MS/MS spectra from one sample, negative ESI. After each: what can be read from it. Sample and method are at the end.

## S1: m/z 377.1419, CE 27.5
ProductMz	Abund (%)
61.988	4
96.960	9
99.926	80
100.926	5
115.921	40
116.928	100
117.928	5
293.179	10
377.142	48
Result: Probably not a sample metabolite as such: iron adduct ion, FeC16H32NO3Cl-. (p = 0.59).

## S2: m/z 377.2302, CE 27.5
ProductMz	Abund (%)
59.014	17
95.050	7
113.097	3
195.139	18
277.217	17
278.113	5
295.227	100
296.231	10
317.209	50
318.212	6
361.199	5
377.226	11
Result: Neutral losses: C2H4O2 to 317.209. Small ions: 95.050 C6H7O-, 59.014 C2H3O2-.

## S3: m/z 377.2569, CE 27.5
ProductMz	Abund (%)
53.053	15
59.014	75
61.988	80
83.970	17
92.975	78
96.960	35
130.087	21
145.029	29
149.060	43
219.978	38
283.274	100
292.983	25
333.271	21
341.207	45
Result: Small ions: 130.087 C6H12NO2-, 59.014 C2H3O2-.

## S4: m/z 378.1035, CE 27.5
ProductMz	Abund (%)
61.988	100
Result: Formula candidates: C14H20NO11- (84% of fragment height).

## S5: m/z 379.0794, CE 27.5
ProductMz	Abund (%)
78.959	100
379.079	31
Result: Formula candidates: C14H20O10P- (88% of fragment height). Top candidate: [M-H]- of C14H21O10P.

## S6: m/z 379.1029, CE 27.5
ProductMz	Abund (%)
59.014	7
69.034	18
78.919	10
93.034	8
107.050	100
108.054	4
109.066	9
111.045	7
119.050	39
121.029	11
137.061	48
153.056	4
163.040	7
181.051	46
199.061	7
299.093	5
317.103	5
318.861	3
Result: Formula candidates: C18H19O9- (88% of fragment height); C12H20N4O8P- (88% of fragment height). Top candidate: [M-H]- of C18H20O9. Under C18H19O9-: peaks explained: 317.103 C17H17O6-, 299.093 C17H15O5-, 199.061 C9H11O5-, 181.051 C9H9O4-, 163.040 C9H7O3-, 137.061 C8H9O2-, 121.029 C7H5O2-, 119.050 C8H7O-, 111.045 C6H7O2-, 109.066 C7H9O-, 107.050 C7H7O-, 93.034 C6H5O-, 69.034 C4H5O-, 59.014 C2H3O2-.

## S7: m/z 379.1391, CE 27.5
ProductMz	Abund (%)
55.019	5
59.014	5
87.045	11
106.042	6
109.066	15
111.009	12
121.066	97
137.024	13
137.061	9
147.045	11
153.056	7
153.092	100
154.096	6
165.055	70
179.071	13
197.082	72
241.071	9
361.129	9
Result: Small ions: 153.056 C8H9O3-, 137.024 C7H5O3-, 121.066 C8H9O-, 111.009 C5H3O3-, 109.066 C7H9O-, 106.042 C5H4N3-, 87.045 C4H7O2-, 59.014 C2H3O2-, 55.019 C3H3O-. Formula candidates: C13H24N4O7P- (97% of fragment height).

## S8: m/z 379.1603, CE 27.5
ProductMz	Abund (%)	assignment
57.034	5	C3H5O-
59.014	18	C2H3O2-
71.014	17	C3H3O2-
73.029	5	C3H5O2-
75.009	61	C2H3O3-
85.029	17	C4H5O2-
89.024	7	C3H5O3-
101.024	12	C4H5O3-
113.024	6	C5H5O3-
119.035	2
155.108	2
161.045	2
199.097	5	C10H15O4-
217.108	5	C10H17O5-
237.061	28	C8H13O8-
361.149	2
379.160	100	C16H27O10- (precursor)
Result: Best ion formula, uncertain: C16H27O10-. (p = 0.61).

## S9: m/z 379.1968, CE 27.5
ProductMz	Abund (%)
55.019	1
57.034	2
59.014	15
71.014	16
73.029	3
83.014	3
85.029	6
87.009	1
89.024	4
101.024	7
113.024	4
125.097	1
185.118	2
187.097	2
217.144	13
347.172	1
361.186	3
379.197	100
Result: Neutral losses: H2O to 361.186, C6H10O5 to 217.144. Small ions: 125.097 C8H13O-, 113.024 C5H5O3-, 101.024 C4H5O3-, 89.024 C3H5O3-, 87.009 C3H3O3-, 85.029 C4H5O2-, 83.014 C4H3O2-, 73.029 C3H5O2-, 71.014 C3H3O2-, 59.014 C2H3O2-, 57.034 C3H5O-, 55.019 C3H3O-. Possible markers: 113.024 (hexuronic acid or hexose fragment), 89.024 (lactate).

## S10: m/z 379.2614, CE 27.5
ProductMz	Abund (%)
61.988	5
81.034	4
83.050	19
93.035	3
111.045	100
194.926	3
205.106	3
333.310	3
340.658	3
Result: Small ions: 111.045 C6H7O2-, 83.050 C5H7O-. Formula candidates: C21H35N2O4- (59% of fragment height); C19H40O5P- (53% of fragment height).

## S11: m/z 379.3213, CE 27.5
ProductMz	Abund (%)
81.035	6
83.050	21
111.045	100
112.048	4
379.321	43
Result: Formula candidates: C24H43O3- (85% of fragment height). Top candidate: [M-H]- of C24H44O3. Under C24H43O3-: main product ions: 111.045 C6H7O2-, 83.050 C5H7O-, 81.035 C5H5O-.

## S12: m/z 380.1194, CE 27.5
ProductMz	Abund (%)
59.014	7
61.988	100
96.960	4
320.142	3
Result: Small ions: 59.014 C2H3O2-. Formula candidates: C14H22NO11- (74% of fragment height).

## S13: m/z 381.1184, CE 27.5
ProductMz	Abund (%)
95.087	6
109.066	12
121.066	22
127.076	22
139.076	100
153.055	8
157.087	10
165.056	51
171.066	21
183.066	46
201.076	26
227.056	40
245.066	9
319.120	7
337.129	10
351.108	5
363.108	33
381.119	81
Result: Neutral losses: H2O to 363.108. Formula candidates: C12H22N4O8P- (94% of fragment height). Top candidate: [M-H]- of C12H23N4O8P. Under C12H22N4O8P-: main product ions: 363.108 C12H20N4O7P-, 351.108 C11H20N4O7P-, 337.129 C11H22N4O6P-, 245.066 C4H14N4O6P-, 95.087 C7H11-.

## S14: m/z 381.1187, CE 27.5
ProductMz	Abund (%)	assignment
93.034	3
155.035	3
173.045	6	C7H9O5-
207.066	100	C11H11O4-
208.069	7
381.120	6	C18H21O9- (precursor)
Result: C18H21O9-; most likely C18H22O9 as [M-H]-. No structure assigned. (p = 0.79).

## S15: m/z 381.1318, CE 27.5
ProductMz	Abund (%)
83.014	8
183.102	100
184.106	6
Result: Small ions: 83.014 C4H3O2-.

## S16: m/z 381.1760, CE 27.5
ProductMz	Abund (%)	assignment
57.034	5	C3H5O-
59.014	20	C2H3O2-
71.014	18	C3H3O2-
73.029	7	C3H5O2-
75.009	72	C2H3O3-
83.014	3	C4H3O2-
85.029	6	C4H5O2-
89.024	8	C3H5O3-
99.081	3	C6H11O-
101.024	14	C4H5O3-
113.024	7	C5H5O3-
127.112	4	C8H15O-
139.113	3	C9H15O-
157.123	8	C9H17O2-
201.113	7	C10H17O4-
219.123	3
237.061	32
381.176	100	C16H29O10- (precursor)
Result: Best ion formula, uncertain: C16H29O10-. (p = 0.58).

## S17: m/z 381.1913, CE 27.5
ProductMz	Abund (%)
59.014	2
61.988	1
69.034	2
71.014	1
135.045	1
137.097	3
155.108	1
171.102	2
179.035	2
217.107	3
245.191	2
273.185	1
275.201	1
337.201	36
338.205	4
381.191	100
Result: C20H29O7-; most likely C20H30O7 as [M-H]-. No structure assigned.

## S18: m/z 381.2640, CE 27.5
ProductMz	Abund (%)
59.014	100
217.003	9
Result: Small ions: 59.014 C2H3O2-. Formula candidates: C22H37O5- (51% of fragment height).

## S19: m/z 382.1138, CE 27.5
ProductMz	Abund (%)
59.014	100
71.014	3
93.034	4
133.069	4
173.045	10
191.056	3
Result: Formula candidates: C17H20NO9- (81% of fragment height). Top candidate: [M-H]- of C17H21NO9. Under C17H20NO9-: fragment formulas: 173.045 C7H9O5-, 59.014 C2H3O2-.

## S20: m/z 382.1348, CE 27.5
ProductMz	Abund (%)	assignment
59.014	12	C2H3O2-
61.988	100
71.014	9	C3H3O2-
89.024	10	C3H5O3-
101.024	5	C4H5O3-
113.024	4
119.035	4	C4H7O4-
179.056	5	C6H11O6-
221.139	4
Result: Best ion formula, uncertain: C14H24NO11-. (p = 0.62).

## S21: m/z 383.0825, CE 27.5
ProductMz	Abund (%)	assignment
85.029	8	C4H5O2-
191.056	100	C7H11O6-
192.059	4
Result: Best ion formula, uncertain: C13H19O13-. (p = 0.65).

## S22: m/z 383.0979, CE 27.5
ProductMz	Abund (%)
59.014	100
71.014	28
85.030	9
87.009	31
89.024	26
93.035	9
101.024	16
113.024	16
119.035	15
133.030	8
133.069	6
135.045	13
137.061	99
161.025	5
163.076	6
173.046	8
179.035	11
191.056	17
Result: Formula candidates: C17H19O10- (97% of fragment height); C11H20N4O9P- (97% of fragment height). Top candidate: [M-H]- of C17H20O10. Under C17H19O10-: main product ions: 191.056 C7H11O6-, 179.035 C9H7O4-, 173.046 C7H9O5-, 163.076 C10H11O2-, 161.025 C9H5O3-, 137.061 C8H9O2-, 135.045 C8H7O2-, 133.030 C8H5O2-, 119.035 C4H7O4-, 113.024 C5H5O3-, 101.024 C4H5O3-, 93.035 C6H5O-, 89.024 C3H5O3-, 87.009 C3H3O3-, 85.030 C4H5O2-, 71.014 C3H3O2-, 59.014 C2H3O2-.

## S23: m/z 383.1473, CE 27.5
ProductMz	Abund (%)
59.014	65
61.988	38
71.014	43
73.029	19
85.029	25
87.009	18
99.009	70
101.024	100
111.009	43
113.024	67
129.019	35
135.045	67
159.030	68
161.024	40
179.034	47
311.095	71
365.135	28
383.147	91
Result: Small ions: 113.024 C5H5O3-, 111.009 C5H3O3-, 101.024 C4H5O3-, 99.009 C4H3O3-, 87.009 C3H3O3-, 85.029 C4H5O2-, 73.029 C3H5O2-, 71.014 C3H3O2-, 59.014 C2H3O2-. Possible markers: 113.024 (hexuronic acid or hexose fragment).

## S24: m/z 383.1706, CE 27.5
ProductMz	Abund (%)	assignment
59.014	13	C2H3O2-
67.019	4	C4H3O-
93.034	24	C6H5O-
111.045	5	C6H7O2-
137.024	5	C7H5O3-
155.035	5	C7H7O4-
173.045	100	C7H9O5-
174.049	4
209.118	13	C12H17O3-
383.170	4	C19H27O8- (precursor)
Result: Best ion formula, uncertain: C19H27O8-. Class: Organooxygen compounds. (p = 0.69).

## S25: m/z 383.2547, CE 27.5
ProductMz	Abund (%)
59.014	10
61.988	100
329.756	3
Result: Small ions: 59.014 C2H3O2-. Formula candidates: C20H35N2O5- (68% of fragment height).

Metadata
Source given for the study: Osmanthus fragrans
MS platform: Q Exactive
Study: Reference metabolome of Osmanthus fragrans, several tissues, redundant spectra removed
